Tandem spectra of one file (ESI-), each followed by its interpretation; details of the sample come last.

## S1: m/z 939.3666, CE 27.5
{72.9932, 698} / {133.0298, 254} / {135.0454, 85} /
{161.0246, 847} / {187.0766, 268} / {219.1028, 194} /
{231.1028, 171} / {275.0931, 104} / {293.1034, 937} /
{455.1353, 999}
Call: Small ions: 72.9932 C2HO3-.

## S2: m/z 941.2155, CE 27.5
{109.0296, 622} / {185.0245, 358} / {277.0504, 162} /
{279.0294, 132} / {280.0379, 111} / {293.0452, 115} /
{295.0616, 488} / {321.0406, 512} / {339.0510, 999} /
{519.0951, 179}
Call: Ion formula probably C47H41O21-. Confidence 0.58.
Fragment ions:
109.0296 = C6H5O2-
277.0504 = C17H9O4-
293.0452 = C17H9O5-
295.0616 = C17H11O5-
339.0510 = C18H11O7-
519.0951 = C27H19O11-

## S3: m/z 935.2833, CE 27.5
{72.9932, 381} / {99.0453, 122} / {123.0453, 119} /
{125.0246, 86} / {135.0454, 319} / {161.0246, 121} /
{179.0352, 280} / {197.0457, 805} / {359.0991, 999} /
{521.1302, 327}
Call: Small ions: 125.0246 C6H5O3-, 123.0453 C7H7O2-, 99.0453 C5H7O2-, 72.9932 C2HO3-.
